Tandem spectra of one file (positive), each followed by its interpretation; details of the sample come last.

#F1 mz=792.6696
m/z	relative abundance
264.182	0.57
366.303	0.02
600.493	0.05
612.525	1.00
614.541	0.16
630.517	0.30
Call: The ion is C48H90NO7+. A better scan would help confirm this. RT 23.4 min.

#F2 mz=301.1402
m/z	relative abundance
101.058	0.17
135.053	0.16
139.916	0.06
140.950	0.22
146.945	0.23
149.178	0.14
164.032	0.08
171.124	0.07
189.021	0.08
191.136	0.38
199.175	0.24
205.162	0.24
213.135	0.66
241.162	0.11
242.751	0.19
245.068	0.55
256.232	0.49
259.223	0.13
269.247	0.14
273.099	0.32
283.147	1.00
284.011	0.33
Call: The ion is C16H22NaO4+. Another ion of the same compound would help confirm this. RT 23.6 min.

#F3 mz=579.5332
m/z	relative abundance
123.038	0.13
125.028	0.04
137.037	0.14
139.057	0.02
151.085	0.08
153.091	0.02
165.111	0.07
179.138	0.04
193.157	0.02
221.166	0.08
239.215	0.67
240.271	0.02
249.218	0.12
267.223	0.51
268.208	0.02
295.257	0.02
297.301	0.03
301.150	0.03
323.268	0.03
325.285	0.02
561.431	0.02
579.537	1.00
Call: The ion is C37H71O4+. A better scan would help confirm this. Some main peaks are unassigned, so the spectrum may be mixed. RT 24.1 min.

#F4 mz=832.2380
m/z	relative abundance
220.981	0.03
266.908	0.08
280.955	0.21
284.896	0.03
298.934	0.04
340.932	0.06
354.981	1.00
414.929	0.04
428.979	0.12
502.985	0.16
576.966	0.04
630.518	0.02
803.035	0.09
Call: Likely siloxane background ion. A better scan would help confirm this. RT 23.4 min.

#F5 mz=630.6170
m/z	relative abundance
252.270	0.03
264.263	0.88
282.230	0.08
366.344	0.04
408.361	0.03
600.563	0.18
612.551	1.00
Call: Best ion formula, uncertain: C42H80NO2+. Some main peaks are unassigned, so the spectrum may be mixed. RT 24.3 min.

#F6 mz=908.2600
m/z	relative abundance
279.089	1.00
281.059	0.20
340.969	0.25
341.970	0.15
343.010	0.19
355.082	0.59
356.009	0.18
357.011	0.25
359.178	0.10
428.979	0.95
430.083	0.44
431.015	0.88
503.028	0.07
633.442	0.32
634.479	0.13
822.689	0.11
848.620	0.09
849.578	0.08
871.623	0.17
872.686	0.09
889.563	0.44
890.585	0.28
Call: Likely siloxane background ion. A better scan would help confirm this. RT 24.2 min.

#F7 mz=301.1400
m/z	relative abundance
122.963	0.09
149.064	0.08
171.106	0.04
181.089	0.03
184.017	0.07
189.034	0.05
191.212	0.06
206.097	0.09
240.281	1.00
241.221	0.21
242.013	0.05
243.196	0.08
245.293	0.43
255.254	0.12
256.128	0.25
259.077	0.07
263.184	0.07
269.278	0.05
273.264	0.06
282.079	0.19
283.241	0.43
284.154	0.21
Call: The ion is C16H22NaO4+. Another ion of the same compound would help confirm this. RT 23.9 min.

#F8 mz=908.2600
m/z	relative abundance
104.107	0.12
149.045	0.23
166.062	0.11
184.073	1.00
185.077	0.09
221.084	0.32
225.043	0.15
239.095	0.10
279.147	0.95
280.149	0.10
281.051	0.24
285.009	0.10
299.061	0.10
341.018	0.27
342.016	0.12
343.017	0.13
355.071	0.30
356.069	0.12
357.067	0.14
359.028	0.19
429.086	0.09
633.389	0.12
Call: Low-mass fragments fit 104.107 C5H14NO+. Formula: undetermined. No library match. RT 24.2 min.

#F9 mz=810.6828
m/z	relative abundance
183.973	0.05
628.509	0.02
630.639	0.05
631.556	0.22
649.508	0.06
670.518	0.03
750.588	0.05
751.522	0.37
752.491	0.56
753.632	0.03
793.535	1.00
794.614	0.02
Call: Best ion formula, uncertain: C48H92NO8+. A better scan would help confirm this. Some main peaks are unassigned, so the spectrum may be mixed. RT 23.5 min.

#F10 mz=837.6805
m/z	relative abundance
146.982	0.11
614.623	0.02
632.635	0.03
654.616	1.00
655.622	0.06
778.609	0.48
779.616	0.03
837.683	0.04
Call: Probably SM 42:1;O2, C47H95N2O6P, as [M+Na]+. RT 24.2 min.
Annotated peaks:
- 837.683: C47H95N2NaO6P+ precursor
- 778.609: C44H86NNaO6P+ (loss of C3H9N)
- 654.616: C42H81NNaO2+ (loss of C5H14NO4P)
- 146.982: C2H5NaO4P+

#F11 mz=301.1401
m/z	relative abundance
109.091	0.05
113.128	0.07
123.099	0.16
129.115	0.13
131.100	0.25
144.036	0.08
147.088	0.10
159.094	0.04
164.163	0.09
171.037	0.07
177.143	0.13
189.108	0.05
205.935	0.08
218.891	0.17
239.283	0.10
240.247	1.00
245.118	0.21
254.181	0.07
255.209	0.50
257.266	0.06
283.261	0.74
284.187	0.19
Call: The ion is C16H22NaO4+. Another ion of the same compound would help confirm this. RT 24.1 min.

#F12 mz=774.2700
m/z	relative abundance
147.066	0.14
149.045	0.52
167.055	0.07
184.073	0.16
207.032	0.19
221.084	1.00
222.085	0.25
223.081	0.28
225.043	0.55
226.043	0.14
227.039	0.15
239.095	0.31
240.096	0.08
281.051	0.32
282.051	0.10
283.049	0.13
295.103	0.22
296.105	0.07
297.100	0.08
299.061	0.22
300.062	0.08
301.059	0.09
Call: Low-mass fragments fit 149.045 C5H9O5+, 147.066 C6H11O4+. Formula: undetermined. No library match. RT 23.8 min.

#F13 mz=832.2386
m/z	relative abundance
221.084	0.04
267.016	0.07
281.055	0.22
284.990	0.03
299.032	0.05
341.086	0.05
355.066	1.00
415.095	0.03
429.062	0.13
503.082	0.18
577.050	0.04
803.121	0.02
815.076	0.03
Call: Likely siloxane background ion. A better scan would help confirm this. RT 23.5 min.

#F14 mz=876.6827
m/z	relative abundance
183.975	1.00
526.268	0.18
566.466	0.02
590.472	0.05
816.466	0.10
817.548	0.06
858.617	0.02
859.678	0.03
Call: Best ion formula, uncertain: C52H95NO7P+. A better scan would help confirm this. RT 23.6 min.

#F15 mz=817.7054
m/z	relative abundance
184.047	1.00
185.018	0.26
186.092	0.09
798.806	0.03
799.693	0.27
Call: Best ion formula, uncertain: C47H96N2O6P+. What was isolated is the M+2 isotope of that ion. RT 24.2 min.

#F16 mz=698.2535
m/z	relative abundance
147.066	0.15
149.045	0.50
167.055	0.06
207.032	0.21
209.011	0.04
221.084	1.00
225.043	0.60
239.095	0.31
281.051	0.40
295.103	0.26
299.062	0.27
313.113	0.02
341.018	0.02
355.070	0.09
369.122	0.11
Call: Low-mass fragments fit 149.045 C5H9O5+, 147.066 C6H11O4+. Formula: undetermined. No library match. RT 23.0 min.

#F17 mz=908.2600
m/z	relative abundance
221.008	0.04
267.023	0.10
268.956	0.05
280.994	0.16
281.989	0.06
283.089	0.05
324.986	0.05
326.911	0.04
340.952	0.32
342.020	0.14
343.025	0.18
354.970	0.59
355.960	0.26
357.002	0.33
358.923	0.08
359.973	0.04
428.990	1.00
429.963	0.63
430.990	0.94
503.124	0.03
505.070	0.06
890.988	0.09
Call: Likely siloxane background ion. A better scan would help confirm this. RT 24.0 min.

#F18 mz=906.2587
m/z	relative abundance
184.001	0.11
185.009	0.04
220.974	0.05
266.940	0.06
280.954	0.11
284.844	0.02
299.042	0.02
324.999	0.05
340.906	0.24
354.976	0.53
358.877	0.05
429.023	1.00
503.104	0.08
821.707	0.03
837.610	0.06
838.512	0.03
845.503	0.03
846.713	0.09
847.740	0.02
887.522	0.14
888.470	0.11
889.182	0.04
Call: Likely siloxane background ion. A better scan would help confirm this. RT 24.2 min.

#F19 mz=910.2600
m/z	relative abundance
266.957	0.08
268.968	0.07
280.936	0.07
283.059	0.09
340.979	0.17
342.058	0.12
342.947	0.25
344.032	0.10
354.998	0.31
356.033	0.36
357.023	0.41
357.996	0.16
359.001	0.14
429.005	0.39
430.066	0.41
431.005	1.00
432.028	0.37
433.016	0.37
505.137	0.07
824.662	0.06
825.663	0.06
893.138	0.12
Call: Best ion formula, uncertain: C40H48NO23+. RT 24.0 min.

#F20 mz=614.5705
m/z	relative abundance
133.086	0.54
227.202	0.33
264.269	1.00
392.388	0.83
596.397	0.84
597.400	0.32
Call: The ion is C37H76NO5+. A better scan would help confirm this. RT 24.1 min.

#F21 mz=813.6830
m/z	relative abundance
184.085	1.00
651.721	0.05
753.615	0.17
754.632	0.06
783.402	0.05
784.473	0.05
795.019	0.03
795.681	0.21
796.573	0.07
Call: Tentatively the lipid SM 42:2;O2 (C47H93N2O6P, [M+H]+). A better scan would help confirm this. RT 23.7 min.
Annotated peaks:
- 753.615: C45H86O6P+ (loss of C2H8N2)
- 184.085: C8H12N2O3+•

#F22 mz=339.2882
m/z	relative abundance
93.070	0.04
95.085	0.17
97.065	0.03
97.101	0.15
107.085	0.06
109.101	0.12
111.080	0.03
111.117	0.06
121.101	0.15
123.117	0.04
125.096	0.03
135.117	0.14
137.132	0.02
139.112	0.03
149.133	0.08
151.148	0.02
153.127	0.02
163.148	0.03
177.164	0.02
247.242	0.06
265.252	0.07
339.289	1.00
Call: Likely formula C21H40O4 ([M+H-H2O]+, ion C21H39O3+). RT 23.4 min.
Annotated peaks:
- 339.289: C21H39O3+ precursor
- 265.252: C18H33O+ (loss of C3H6O2)
- 247.242: C18H31+ (loss of C3H8O3)
- 177.164: C13H21+ (loss of C8H18O3)
- 163.148: C12H19+ (loss of C9H20O3)
- 153.127: C10H17O+ (loss of C11H22O2)
- 151.148: C11H19+ (loss of C10H20O3)
- 149.133: C11H17+ (loss of C10H22O3)
- 139.112: C9H15O+
- 137.132: C10H17+
- 135.117: C10H15+
- 125.096: C8H13O+
- 123.117: C9H15+
- 121.101: C9H13+
- 111.117: C8H15+
- 111.080: C7H11O+
- 109.101: C8H13+
- 107.085: C8H11+
- 97.101: C7H13+
- 97.065: C6H9O+
- 95.085: C7H11+
- 93.070: C7H9+

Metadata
Organism: Homo sapiens
Instrument: LTQ Velos ETD
Method: LC-MS/MS lipidomics, positive mode
Clinical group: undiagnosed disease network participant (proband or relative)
Material: blood plasma
Data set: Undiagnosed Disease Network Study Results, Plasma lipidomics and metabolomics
